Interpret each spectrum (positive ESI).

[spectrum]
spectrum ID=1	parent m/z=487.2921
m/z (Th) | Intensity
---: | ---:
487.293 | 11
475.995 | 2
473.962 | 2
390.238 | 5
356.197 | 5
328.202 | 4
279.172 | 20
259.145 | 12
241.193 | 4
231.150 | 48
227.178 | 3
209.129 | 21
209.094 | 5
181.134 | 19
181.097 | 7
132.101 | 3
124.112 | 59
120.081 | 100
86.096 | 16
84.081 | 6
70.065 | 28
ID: Ion formula probably C26H39N4O5+. RT = 5.5 min.
Assigned peaks: 487.293: precursor; 390.238: C21H32N3O4+ loss of C5H7NO; 356.197: C20H26N3O3+ loss of C6H13NO2; 328.202: C19H26N3O2+ loss of C7H13NO3; 279.172: C18H21N3+•; 259.145: C15H19N2O2+; 231.150: C14H19N2O+; 209.129: C11H17N2O2+; 181.134: C10H17N2O+; 181.097: C9H13N2O2+; 124.112: C8H14N+; 120.081: C8H10N+; 86.096: C5H12N+; 84.081: C5H10N+; 70.065: C4H8N+

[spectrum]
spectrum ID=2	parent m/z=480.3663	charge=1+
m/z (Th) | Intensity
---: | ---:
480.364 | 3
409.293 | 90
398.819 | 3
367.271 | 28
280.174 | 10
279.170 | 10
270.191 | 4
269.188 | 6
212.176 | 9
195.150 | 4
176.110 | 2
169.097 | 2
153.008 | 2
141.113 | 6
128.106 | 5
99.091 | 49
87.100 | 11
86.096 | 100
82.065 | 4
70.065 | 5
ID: Low-mass fragments fit 141.113 C6H13N4+, 99.091 C5H11N2+, 86.096 C5H12N+. Commonly read as 86.096 (leucine or isoleucine immonium), though other structures fit. RT = 5.5 min

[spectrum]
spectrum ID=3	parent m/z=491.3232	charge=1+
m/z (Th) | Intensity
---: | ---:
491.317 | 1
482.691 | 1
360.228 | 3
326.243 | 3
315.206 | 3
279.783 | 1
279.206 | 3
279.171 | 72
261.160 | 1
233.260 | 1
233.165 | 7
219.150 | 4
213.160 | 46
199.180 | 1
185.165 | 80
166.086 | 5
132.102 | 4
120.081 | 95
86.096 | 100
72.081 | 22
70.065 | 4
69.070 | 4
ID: [M+H]+ of C26H42N4O5; a weak lead is CC(C)CC(N)C(=O)NC(CC(C)C)C(=O)NC(C(=O)NC(Cc1ccccc1)C(=O)O)C(C)C or something close to it. Likely class: Polypeptides. RT = 5.6 min.
Assigned peaks: 279.171: C15H23N2O3+; 233.165: C14H21N2O+; 219.150: C13H19N2O+; 213.160: C11H21N2O2+; 185.165: C10H21N2O+; 166.086: C9H12NO2+; 120.081: C8H10N+; 86.096: C5H12N+; 72.081: C4H10N+; 69.070: C5H9+

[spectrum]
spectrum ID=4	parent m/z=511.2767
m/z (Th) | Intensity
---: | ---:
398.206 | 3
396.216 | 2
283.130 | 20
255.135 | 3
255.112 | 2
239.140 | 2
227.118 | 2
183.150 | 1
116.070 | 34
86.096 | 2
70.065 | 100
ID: Low-mass fragments fit 116.070 C5H10NO2+, 70.065 C4H8N+. Commonly read as 70.065 (proline immonium), though other structures fit. Tentative formulas, best first: C24H39N4O8+ (94% of fragment height). RT = 5.6 min

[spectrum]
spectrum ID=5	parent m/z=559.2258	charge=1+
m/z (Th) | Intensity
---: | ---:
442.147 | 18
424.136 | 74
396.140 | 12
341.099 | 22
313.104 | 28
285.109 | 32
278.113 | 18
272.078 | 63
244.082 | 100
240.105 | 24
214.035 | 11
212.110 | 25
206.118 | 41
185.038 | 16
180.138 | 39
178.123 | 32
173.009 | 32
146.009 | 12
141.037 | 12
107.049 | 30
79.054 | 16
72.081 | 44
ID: C24H39N4O7S2+; most likely C24H38N4O7S2 as [M+H]+. No structure assigned. RT = 5.6 min.
Assigned peaks: 442.147: C19H28N3O5S2+ loss of C5H11NO2; 424.136: C19H26N3O4S2+ loss of C5H13NO3; 396.140: C18H26N3O3S2+ loss of C6H13NO4; 341.099: C15H21N2O3S2+; 278.113: C13H16N3O4+; 240.105: C12H18NO2S+; 212.110: C11H18NOS+; 206.118: C12H16NO2+; 180.138: C11H18NO+; 178.123: C11H16NO+; 141.037: C7H9OS+; 107.049: C7H7O+; 79.054: C6H7+; 72.081: C4H10N+

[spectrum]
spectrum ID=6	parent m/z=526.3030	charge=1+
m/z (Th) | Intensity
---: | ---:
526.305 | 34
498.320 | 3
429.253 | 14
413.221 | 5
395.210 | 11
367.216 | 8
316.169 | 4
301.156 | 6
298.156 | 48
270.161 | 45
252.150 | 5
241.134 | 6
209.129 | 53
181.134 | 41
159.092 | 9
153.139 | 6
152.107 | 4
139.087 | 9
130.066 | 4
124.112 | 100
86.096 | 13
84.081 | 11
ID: Ion formula probably C28H40N5O5+. RT = 5.6 min.
Assigned peaks: 526.305: precursor; 367.216: C26H27N2+ loss of C2H13N3O5; 252.150: C16H18N3+; 241.134: C15H17N2O+; 209.129: C11H17N2O2+; 181.134: C10H17N2O+; 159.092: C10H11N2+; 153.139: C9H17N2+; 152.107: C9H14NO+; 139.087: C7H11N2O+; 124.112: C8H14N+; 86.096: C5H12N+; 84.081: C5H10N+

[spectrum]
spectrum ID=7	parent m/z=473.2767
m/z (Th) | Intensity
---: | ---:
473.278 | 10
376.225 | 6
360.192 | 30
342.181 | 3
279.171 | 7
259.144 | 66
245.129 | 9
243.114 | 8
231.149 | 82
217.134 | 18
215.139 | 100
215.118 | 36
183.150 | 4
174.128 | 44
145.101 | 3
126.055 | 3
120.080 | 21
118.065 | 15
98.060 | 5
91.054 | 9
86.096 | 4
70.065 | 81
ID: Ion formula probably C25H37N4O5+. RT = 5.7 min.
Assigned peaks: 473.278: precursor; 360.192: C19H26N3O4+ loss of C6H11NO; 279.171: C15H23N2O3+ loss of C10H14N2O2; 259.144: C15H19N2O2+; 245.129: C14H17N2O2+; 231.149: C14H19N2O+; 217.134: C13H17N2O+; 215.139: C10H19N2O3+; 215.118: C13H15N2O+; 183.150: C10H19N2O+; 174.128: C12H16N+; 120.080: C8H10N+; 118.065: C8H8N+; 98.060: C5H8NO+; 91.054: C7H7+; 86.096: C5H12N+; 70.065: C4H8N+

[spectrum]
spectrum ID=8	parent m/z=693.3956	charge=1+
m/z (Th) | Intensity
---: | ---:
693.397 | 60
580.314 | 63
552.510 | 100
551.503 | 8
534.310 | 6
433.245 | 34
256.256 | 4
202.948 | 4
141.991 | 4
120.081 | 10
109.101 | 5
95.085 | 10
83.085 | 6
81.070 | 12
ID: C35H54N6NaO7+; most likely C35H54N6O7 as [M+Na]+. No structure assigned. Likely class: Polypeptides. This scan alone may not settle the call. RT = 5.7 min.
Possible structures for C35H54N6O7 [M+Na]+ (probability): CC(C)CC(NC(=O)C(Cc1ccccc1)NC(=O)C1CCCN1C(=O)C1CCCN1C(=O)C(NC(=O)C(N)C(C)C)C(C)C)C(=O)O: 40%; CCC(C)C(NC(=O)C(Cc1ccccc1)NC(=O)C1CCCN1C(=O)C1CCCN1C(=O)C(NC(=O)C(N)C(C)C)C(C)C)C(=O)O (in silico): 5%; other: 55%
Assigned peaks: 693.397: precursor; 120.081: C8H10N+; 109.101: C8H13+; 95.085: C7H11+; 83.085: C6H11+; 81.070: C6H9+

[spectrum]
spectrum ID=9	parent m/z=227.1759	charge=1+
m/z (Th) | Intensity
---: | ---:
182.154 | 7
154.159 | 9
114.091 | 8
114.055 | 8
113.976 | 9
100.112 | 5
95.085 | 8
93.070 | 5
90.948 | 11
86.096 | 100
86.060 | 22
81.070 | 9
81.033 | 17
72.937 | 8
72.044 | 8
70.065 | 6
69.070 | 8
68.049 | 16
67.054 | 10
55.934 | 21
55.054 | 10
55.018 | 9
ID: C12H23N2O2+; most likely C12H22N2O2 as [M+H]+. No structure assigned. Likely class: Carboxylic acids and derivatives. RT = 5.7 min.
Possible structures for C12H22N2O2 [M+H]+ (probability): Cyclo(L-leucyl-leucyl), CC(C)CC1NC(=O)C(CC(C)C)NC1=O: 29%; Cyclo-(Leu-Ile), CCC(C)C1N=C(O)C(CC(C)C)N=C1O: 4%; other: 67%
Assigned peaks: 182.154: C11H20NO+ loss of CH3NO; 154.159: C10H20N+ loss of C2H3NO2; 114.091: C6H12NO+ loss of C6H11NO; 114.055: C5H8NO2+ loss of C7H15N; 100.112: C6H14N+ loss of C6H9NO2; 95.085: C7H11+ loss of C5H12N2O2; 93.070: C7H9+ loss of C5H14N2O2; 86.096: C5H12N+ loss of C7H11NO2; 86.060: C4H8NO+ loss of C8H15NO; 81.070: C6H9+ loss of C6H14N2O2; 81.033: C5H5O+ loss of C7H18N2O; 72.044: C3H6NO+ loss of C9H17NO; 70.065: C4H8N+ loss of C8H15NO2; 69.070: C5H9+ loss of C7H14N2O2; 68.049: C4H6N+ loss of C8H17NO2; 67.054: C5H7+ loss of C7H16N2O2; 55.054: C4H7+ loss of C8H16N2O2; 55.018: C3H3O+ loss of C9H20N2O

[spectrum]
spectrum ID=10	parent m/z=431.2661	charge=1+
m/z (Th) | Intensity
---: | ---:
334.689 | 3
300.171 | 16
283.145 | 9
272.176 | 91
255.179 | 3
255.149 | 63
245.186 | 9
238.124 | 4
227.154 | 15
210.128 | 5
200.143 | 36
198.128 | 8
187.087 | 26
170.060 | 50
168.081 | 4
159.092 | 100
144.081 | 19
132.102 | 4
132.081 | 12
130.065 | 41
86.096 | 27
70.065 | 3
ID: [M+H]+ of C23H34N4O4; a weak lead is CCC(C)C(NC(=O)C(N)Cc1c[nH]c2ccccc12)C(=O)NC(CC(C)C)C(=O)O or something close to it. RT = 5.7 min.
Possible structures for C23H34N4O4 [M+H]+ (probability): CCC(C)C(NC(=O)C(N)Cc1c[nH]c2ccccc12)C(=O)NC(CC(C)C)C(=O)O: 13%; CCC(C)C(NC(=O)C(CC(C)C)NC(=O)C(N)Cc1c[nH]c2ccccc12)C(=O)O: 11%; CCC(C)C(NC(=O)C(NC(=O)C(N)Cc1c[nH]c2ccccc12)C(C)CC)C(=O)O: 9%; CC(C)CC(NC(=O)C(CC(C)C)NC(=O)C(N)Cc1c[nH]c2ccccc12)C(=O)O: 9%; other: 58%
Assigned peaks: 300.171: C17H22N3O2+ loss of C6H13NO2; 283.145: C17H19N2O2+ loss of C6H16N2O2; 272.176: C16H22N3O+ loss of C7H13NO3; 255.149: C16H19N2O+ loss of C7H16N2O3; 245.186: C12H25N2O3+ loss of C11H10N2O; 227.154: C15H19N2+; 210.128: C15H16N+; 200.143: C14H18N+; 198.128: C14H16N+; 187.087: C11H11N2O+; 170.060: C11H8NO+; 168.081: C12H10N+; 159.092: C10H11N2+; 144.081: C10H10N+; 132.102: C6H14NO2+; 132.081: C9H10N+; 130.065: C9H8N+; 86.096: C5H12N+

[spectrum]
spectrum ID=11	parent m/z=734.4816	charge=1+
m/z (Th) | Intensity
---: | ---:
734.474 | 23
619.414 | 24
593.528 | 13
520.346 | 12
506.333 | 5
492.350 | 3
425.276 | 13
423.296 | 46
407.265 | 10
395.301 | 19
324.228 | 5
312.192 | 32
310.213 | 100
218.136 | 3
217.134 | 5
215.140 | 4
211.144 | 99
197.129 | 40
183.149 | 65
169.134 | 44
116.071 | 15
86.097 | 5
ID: Low-mass fragments fit 169.134 C9H17N2O+, 116.071 C5H10NO2+. Tentative formulas, best first: C36H68N3O12+ (94% of fragment height). RT = 5.7 min

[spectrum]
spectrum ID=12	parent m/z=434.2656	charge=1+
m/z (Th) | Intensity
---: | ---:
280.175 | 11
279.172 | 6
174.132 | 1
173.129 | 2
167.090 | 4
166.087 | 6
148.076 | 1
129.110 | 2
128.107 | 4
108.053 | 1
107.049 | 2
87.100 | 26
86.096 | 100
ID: Ion formula probably C23H36N3O5+. RT = 5.7 min.
Assigned peaks: 279.172: C15H23N2O3+ loss of C8H13NO2; 166.087: C9H12NO2+; 128.107: C7H14NO+; 86.096: C5H12N+

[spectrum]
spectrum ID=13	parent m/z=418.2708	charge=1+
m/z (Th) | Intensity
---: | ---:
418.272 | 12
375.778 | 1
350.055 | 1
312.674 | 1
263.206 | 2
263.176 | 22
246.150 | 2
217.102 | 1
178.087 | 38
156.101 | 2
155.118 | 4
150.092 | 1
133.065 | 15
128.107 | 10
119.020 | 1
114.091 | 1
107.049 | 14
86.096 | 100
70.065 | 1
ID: Ion formula probably C23H36N3O4+. Another ion of the same compound would help confirm this. RT = 5.7 min.
Assigned peaks: 418.272: precursor; 263.176: C15H23N2O2+ loss of C8H13NO2; 178.087: C10H12NO2+; 155.118: C8H15N2O+; 133.065: C9H9O+; 128.107: C7H14NO+; 107.049: C7H7O+; 86.096: C5H12N+

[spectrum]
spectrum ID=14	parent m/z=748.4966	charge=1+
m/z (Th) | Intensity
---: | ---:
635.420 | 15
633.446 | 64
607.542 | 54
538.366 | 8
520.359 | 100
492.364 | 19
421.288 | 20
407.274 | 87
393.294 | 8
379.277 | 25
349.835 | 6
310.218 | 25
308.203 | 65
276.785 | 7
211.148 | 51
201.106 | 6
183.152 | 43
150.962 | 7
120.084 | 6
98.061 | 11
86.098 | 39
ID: C38H66N7O8+; most likely C38H65N7O8 as [M+H]+. No structure assigned. This scan alone may not settle the call. RT = 5.7 min.
Assigned peaks: 308.203: C10H26N7O4+; 211.148: C16H19+

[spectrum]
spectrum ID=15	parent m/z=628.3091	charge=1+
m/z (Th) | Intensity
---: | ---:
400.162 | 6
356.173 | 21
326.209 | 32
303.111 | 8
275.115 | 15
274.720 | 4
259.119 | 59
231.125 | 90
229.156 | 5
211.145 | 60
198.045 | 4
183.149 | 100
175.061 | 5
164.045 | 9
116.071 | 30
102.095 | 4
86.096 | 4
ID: C30H42N7O8+; most likely C30H41N7O8 as [M+H]+. No structure assigned. RT = 5.7 min.
Assigned peaks: 400.162: C19H22N5O5+; 356.173: C18H22N5O3+; 275.115: C13H15N4O3+; 259.119: C13H15N4O2+; 231.125: C12H15N4O+; 229.156: C11H21N2O3+; 211.145: C11H19N2O2+; 183.149: C10H19N2O+; 175.061: C8H7N4O+; 164.045: C7H6N3O2+; 116.071: C5H10NO2+; 86.096: C5H12N+

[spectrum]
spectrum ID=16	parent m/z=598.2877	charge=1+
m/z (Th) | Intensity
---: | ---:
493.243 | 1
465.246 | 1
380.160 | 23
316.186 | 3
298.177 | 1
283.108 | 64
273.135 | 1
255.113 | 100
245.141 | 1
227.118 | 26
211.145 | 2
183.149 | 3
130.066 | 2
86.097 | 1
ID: C30H40N5O8+; most likely C30H39N5O8 as [M+H]+. No structure assigned. RT = 5.8 min.
Assigned peaks: 380.160: C21H22N3O4+; 283.108: C16H15N2O3+; 255.113: C15H15N2O2+; 227.118: C14H15N2O+

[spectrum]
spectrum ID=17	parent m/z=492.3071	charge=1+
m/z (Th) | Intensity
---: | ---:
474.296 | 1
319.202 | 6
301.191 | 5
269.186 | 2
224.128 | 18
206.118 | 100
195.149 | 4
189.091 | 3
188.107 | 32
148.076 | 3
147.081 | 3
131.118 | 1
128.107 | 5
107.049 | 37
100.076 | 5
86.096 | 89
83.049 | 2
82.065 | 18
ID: Ion formula probably C26H42N3O6+. RT = 5.8 min.
Assigned peaks: 319.202: C18H27N2O3+ loss of C8H15NO3; 301.191: C18H25N2O2+ loss of C8H17NO4; 224.128: C12H18NO3+; 206.118: C12H16NO2+; 195.149: C11H19N2O+; 188.107: C12H14NO+; 128.107: C7H14NO+; 107.049: C7H7O+; 100.076: C5H10NO+; 86.096: C5H12N+; 82.065: C5H8N+

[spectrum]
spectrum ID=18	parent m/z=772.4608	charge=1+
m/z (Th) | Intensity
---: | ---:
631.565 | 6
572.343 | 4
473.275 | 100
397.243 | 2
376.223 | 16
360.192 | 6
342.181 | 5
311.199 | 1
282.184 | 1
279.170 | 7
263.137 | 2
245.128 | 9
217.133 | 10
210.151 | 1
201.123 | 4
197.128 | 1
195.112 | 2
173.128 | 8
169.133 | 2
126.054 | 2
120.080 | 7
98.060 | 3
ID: C39H62N7O9+; most likely C39H61N7O9 as [M+H]+. No structure assigned. Likely class: Polypeptides. RT = 5.8 min.
Assigned peaks: 342.181: C19H24N3O3+; 279.170: C15H23N2O3+; 245.128: C14H17N2O2+; 217.133: C13H17N2O+; 201.123: C9H17N2O3+; 173.128: C8H17N2O2+; 120.080: C8H10N+

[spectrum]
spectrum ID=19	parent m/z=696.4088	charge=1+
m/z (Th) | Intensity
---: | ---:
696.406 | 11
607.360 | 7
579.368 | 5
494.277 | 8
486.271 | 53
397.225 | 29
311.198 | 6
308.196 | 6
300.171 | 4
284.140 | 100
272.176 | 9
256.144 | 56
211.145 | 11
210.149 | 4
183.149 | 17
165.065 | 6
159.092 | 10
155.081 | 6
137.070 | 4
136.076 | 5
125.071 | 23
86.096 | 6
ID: Low-mass fragments fit 159.092 C10H11N2+, 86.096 C5H12N+. RT = 5.8 min

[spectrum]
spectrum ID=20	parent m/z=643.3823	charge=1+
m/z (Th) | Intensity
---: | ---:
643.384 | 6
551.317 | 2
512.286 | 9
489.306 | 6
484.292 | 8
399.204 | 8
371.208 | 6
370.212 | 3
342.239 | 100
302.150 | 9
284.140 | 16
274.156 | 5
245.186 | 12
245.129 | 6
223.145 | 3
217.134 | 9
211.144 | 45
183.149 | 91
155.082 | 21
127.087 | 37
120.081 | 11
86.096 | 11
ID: [M+H]+ of C33H50N6O7; a weak lead is CCC(C)C(NC(=O)C1CCCN1C(=O)C(Cc1ccccc1)NC(=O)C1CCCN1C(=O)CN)C(=O)NC(CC(C)C)C(=O)O or something close to it. Likely class: Polypeptides. RT = 5.8 min.
Possible structures for C33H50N6O7 [M+H]+ (probability): CCC(C)C(NC(=O)C1CCCN1C(=O)C(Cc1ccccc1)NC(=O)C1CCCN1C(=O)CN)C(=O)NC(CC(C)C)C(=O)O: 18%; CCC(C)C(NC(=O)C(NC(=O)C1CCCN1C(=O)C(Cc1ccccc1)NC(=O)C1CCCN1C(=O)CN)C(C)CC)C(=O)O: 10%; CC(C)CC(NC(=O)C(CC(C)C)NC(=O)C1CCCN1C(=O)C(Cc1ccccc1)NC(=O)C1CCCN1C(=O)CN)C(=O)O (in silico): 3%; other: 69%
Assigned peaks: 643.384: precursor; 512.286: C27H38N5O5+ loss of C6H13NO2; 489.306: C26H41N4O5+ loss of C7H10N2O2; 484.292: C26H38N5O4+ loss of C7H13NO3; 399.204: C21H27N4O4+; 342.239: C17H32N3O4+; 302.150: C16H20N3O3+; 284.140: C16H18N3O2+; 274.156: C15H20N3O2+; 245.186: C12H25N2O3+; 245.129: C14H17N2O2+; 217.134: C13H17N2O+; 211.144: C11H19N2O2+; 183.149: C10H19N2O+; 155.082: C7H11N2O2+; 127.087: C6H11N2O+; 120.081: C8H10N+; 86.096: C5H12N+

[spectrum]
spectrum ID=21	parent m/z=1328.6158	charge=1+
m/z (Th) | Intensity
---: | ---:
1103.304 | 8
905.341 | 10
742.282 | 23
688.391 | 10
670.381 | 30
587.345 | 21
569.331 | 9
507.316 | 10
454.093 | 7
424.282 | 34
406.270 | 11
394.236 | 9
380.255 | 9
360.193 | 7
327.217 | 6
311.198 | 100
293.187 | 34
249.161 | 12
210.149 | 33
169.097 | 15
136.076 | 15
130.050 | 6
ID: Low-mass fragments fit 169.097 C8H13N2O2+, 136.076 C8H10NO+, 130.050 C5H8NO3+. RT = 5.9 min

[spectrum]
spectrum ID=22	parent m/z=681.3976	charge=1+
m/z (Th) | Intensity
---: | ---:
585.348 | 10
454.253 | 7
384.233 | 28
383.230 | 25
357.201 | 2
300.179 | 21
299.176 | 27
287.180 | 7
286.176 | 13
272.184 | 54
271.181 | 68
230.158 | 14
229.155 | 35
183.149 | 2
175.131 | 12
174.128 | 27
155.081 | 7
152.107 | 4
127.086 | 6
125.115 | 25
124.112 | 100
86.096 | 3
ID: C36H53N6O7+; most likely C36H52N6O7 as [M+H]+. No structure assigned. RT = 5.9 min.
Assigned peaks: 384.233: C27H30NO+; 383.230: C18H31N4O5+; 300.179: C13H24N4O4+•; 299.176: C18H23N2O2+; 287.180: C22H23+; 286.176: C13H24N3O4+; 271.181: C17H23N2O+; 229.155: C11H21N2O3+; 174.128: C12H16N+; 155.081: C7H11N2O2+; 127.086: C6H11N2O+; 124.112: C8H14N+

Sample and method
Source: Burkholderia
Instrument: Orbitrap ID-X
Sample metadata: extract: butanol; method: Orbitrap ID-X LC-MS/MS; medium: M20
Dataset: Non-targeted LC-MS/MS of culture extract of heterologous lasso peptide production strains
